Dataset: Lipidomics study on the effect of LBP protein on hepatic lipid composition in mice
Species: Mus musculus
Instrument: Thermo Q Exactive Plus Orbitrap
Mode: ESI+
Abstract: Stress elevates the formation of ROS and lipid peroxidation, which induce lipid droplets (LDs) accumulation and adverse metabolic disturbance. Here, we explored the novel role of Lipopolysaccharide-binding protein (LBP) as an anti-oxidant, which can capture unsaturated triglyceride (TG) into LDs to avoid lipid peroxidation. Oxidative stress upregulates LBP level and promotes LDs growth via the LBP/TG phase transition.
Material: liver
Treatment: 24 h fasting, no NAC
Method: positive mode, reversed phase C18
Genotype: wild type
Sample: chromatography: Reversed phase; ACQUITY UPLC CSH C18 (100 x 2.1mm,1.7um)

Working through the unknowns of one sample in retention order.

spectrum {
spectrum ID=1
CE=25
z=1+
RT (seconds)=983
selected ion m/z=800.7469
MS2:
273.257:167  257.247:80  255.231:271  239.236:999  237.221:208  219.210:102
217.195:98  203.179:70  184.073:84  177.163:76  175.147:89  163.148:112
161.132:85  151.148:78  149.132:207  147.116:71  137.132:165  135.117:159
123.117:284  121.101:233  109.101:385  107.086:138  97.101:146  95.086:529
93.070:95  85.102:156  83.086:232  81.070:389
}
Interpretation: Fragments with one fitting formula: 161.132 C12H17+, 151.148 C11H19+, 149.132 C11H17+, 147.116 C11H15+, 137.132 C10H17+, 135.117 C10H15+, 123.117 C9H15+, 121.101 C9H13+, 109.101 C8H13+, 107.086 C8H11+, 97.101 C7H13+, 95.086 C7H11+, 93.070 C7H9+, 85.102 C6H13+, 83.086 C6H11+, 81.070 C6H9+.

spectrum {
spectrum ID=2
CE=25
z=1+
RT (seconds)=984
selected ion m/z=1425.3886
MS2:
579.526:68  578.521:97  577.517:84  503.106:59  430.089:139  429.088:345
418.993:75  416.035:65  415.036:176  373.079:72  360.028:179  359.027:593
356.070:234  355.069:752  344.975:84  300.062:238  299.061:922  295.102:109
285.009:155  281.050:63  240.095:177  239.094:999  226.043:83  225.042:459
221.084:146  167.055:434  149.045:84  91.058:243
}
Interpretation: Likely siloxane background ion. (p = 0.95)

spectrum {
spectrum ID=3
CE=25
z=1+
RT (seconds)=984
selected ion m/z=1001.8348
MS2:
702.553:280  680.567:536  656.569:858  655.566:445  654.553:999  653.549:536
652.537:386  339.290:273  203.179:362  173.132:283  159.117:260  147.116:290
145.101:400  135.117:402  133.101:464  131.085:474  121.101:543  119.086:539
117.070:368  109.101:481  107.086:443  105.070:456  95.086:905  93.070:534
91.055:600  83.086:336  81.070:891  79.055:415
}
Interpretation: The ion is C65H110NO6+. Class: Glycerolipids. The selected precursor is its M+1 isotope peak. (p = 0.97)

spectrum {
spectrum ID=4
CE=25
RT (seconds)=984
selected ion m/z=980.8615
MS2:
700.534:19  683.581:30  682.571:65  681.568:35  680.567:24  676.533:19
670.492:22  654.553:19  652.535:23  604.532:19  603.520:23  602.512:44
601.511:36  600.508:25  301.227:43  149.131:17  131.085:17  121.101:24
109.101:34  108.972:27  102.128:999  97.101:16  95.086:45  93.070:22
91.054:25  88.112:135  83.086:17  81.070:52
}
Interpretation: Ion formula probably C63H114NO6+. Class: Glycerolipids. This scan alone may not settle the call. (p = 0.85).
Peak assignments: 95.086 C7H11+; 81.070 C6H9+

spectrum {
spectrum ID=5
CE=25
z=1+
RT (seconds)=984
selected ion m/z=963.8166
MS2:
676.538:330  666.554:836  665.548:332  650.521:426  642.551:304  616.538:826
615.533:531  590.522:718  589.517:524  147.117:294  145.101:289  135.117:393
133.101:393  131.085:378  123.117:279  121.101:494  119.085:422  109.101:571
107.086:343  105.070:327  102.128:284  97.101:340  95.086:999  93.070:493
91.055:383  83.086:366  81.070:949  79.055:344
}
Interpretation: The ion is C62H108NO6+. Class: Glycerolipids. The selected precursor is its M+1 isotope peak. (p = 0.97)

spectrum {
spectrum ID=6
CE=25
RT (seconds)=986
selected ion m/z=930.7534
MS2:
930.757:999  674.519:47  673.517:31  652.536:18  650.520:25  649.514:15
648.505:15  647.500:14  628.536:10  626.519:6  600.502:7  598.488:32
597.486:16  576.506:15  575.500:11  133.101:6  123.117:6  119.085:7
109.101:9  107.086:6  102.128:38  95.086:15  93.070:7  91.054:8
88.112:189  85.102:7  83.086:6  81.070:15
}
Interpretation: Ion formula probably C58H101NNaO6+. Another ion of the same compound would help confirm this. (p = 0.67) The spectrum may be mixed.
Peak assignments: 930.757 C58H101NNaO6+ (precursor); 673.517 C43H70NaO4+; 647.500 C41H68NaO4+; 575.500 C35H68NaO4+; 109.101 C8H13+; 102.128 C6H16N+; 95.086 C7H11+; 91.054 C7H7+; 88.112 C5H14N+; 81.070 C6H9+

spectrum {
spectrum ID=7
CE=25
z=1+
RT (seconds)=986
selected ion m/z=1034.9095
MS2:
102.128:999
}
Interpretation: Ion formula probably C67H120NO6+. This scan alone may not settle the call. (p = 0.79)

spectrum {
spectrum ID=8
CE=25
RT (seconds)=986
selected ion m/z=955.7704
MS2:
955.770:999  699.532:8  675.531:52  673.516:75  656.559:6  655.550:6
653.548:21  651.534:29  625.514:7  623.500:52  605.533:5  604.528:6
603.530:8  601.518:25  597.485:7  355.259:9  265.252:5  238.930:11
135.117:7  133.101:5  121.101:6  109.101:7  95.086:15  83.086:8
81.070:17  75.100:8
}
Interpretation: Likely formula C61H104O6 ([M+Na]+, ion C61H104NaO6+). Class: Glycerolipids. (p = 0.88).
Peak assignments: 955.770 C61H104NaO6+ (precursor); 699.532 C45H72NaO4+; 675.531 C43H72NaO4+; 673.516 C43H70NaO4+; 653.548 C41H74NaO4+; 623.500 C39H68NaO4+; 597.485 C37H66NaO4+; 265.252 C16H34NaO+; 135.117 C10H15+; 133.101 C10H13+; 121.101 C9H13+; 109.101 C8H13+; 95.086 C7H11+; 83.086 C6H11+; 81.070 C6H9+

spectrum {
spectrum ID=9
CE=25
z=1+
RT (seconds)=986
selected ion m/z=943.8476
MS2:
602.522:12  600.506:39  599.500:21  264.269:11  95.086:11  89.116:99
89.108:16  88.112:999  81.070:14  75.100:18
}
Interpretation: Ion formula probably C60H112NO6+. The selected precursor is its M+1 isotope peak. (p = 0.81)

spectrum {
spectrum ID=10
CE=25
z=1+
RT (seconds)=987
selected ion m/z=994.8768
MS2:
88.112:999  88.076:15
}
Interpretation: Ion formula probably C64H116NO6+. This scan alone may not settle the call. (p = 0.71)

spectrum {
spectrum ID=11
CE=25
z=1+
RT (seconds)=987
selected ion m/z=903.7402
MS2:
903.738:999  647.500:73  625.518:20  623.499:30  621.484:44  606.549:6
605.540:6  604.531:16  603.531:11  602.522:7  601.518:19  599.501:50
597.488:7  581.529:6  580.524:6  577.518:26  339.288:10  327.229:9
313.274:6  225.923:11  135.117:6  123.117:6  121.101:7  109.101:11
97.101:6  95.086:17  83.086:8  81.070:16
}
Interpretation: Ion formula probably C57H100NaO6+.
Peak assignments: 903.738 C57H100NaO6+ (precursor); 647.500 C41H68NaO4+; 623.499 C39H68NaO4+; 621.484 C39H66NaO4+; 603.531 C37H72NaO4+; 599.501 C37H68NaO4+; 327.229 C20H32NaO2+; 313.274 C19H37O3+; 135.117 C10H15+; 123.117 C9H15+; 121.101 C9H13+; 109.101 C8H13+; 97.101 C7H13+; 95.086 C7H11+; 83.086 C6H11+; 81.070 C6H9+

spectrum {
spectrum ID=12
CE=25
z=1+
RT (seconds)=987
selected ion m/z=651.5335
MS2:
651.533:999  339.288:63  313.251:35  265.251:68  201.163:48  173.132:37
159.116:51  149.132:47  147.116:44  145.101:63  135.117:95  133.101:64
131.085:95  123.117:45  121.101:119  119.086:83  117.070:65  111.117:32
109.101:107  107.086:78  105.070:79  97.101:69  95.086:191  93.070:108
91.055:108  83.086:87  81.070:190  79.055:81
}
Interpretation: Likely formula C43H72O5 ([M+H-H2O]+, ion C43H71O4+). Class: Glycerolipids. (p = 0.88).
Peak assignments: 651.533 C43H71O4+ (precursor); 339.288 C21H39O3+; 201.163 C15H21+; 173.132 C13H17+; 159.116 C12H15+; 149.132 C11H17+; 147.116 C11H15+; 145.101 C11H13+; 135.117 C10H15+; 133.101 C10H13+; 131.085 C10H11+; 123.117 C9H15+; 121.101 C9H13+; 119.086 C9H11+; 117.070 C9H9+; 111.117 C8H15+; 109.101 C8H13+; 107.086 C8H11+; 105.070 C8H9+; 97.101 C7H13+; 95.086 C7H11+; 93.070 C7H9+; 91.055 C7H7+; 83.086 C6H11+; 81.070 C6H9+; 79.055 C6H7+

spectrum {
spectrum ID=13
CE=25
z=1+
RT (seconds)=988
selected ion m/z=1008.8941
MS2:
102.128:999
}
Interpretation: Ion formula probably C65H118NO6+. Class: Glycerolipids. This scan alone may not settle the call. (p = 0.88)

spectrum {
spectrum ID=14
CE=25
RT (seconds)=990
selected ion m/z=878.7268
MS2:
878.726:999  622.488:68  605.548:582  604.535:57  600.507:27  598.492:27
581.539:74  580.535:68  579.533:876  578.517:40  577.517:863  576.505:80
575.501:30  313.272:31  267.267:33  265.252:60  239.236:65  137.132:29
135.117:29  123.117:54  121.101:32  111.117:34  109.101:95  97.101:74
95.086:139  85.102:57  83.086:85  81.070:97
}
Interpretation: Ion formula probably C55H98NaO6+. The spectrum may be mixed.

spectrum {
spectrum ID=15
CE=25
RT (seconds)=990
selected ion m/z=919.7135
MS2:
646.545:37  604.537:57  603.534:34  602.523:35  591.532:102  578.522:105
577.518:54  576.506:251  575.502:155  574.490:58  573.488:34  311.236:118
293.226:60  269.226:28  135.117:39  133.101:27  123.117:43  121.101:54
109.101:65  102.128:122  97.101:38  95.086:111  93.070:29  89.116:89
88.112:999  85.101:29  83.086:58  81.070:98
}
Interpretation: The ion is C57H100KO6+. Another ion of the same compound would help confirm this.
